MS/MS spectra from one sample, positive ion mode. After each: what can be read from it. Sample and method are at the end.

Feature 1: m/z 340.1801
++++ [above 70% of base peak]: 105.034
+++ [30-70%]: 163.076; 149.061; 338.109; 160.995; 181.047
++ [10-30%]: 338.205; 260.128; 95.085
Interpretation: Ranked ion formulas (unconfirmed): C14H30NO6S+ (81% of fragment height). Retention time: 209 s.

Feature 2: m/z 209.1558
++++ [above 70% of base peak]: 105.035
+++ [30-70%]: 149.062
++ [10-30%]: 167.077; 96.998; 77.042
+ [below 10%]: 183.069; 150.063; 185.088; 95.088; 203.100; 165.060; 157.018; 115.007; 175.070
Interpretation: Tentative composition C13H21O2+. This scan alone may not settle the call. Much of the strong signal is not assigned to this ion. Retention time: 254 s.

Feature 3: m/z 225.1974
++++ [above 70% of base peak]: 225.197 [precursor]; 143.118 [C7H15N2O+]
++ [10-30%]: 83.085 [C6H11+]; 100.111 [C6H14N+]
+ [below 10%]: 144.123; 119.086 [C9H11+]; 109.065 [C7H9O+]; 61.042
Interpretation: Ion C13H25N2O+, likely [M+H]+ of C13H24N2O; structure open. Retention time: 302 s.
Structure candidates for C13H24N2O [M+H]+, most likely first: 0.26 Dicyclohexylurea, O=C(NC1CCCCC1)NC1CCCCC1; 0.74 none of these

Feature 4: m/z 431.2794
++++ [above 70% of base peak]: 431.278 [precursor]
+ [below 10%]: 429.252; 317.170 [C19H25O4+]; 160.992; 335.185 [C19H27O5+]; 107.087 [C8H11+]; 411.216; 157.101 [C12H13+]; 245.138 [C12H21O5+]; 149.060 [C9H9O2+]; 81.070 [C6H9+]; 125.100; 264.174; 393.206
Interpretation: Ion formula C26H39O5+; adduct and structure open. This ion alone may not settle the call. Retention time: 309 s.

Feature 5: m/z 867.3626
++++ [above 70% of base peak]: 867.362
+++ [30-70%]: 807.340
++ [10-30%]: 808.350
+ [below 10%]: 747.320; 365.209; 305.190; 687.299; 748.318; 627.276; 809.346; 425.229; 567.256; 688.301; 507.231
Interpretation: Losses from the precursor: C2H4O2 to 807.340, C6H12O6 to 687.299. Retention time: 347 s.

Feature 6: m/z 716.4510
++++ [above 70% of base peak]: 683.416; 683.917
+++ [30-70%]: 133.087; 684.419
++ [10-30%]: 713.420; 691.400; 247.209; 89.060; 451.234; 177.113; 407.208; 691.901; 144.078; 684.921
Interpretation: Fragments with one fitting formula: 89.060 C4H9O2+. Often a marker: 89.060 (polyethylene glycol unit); isomers are possible. Retention time: 409 s.

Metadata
Sample origin: Homo sapiens
MS platform: maXis
Sample metadata: material: rectal swab; method: C18 RP-UHPLC, positive, Bruker maXis Impact; treatment: after probiotic supplement; clinical group: pregnant
Data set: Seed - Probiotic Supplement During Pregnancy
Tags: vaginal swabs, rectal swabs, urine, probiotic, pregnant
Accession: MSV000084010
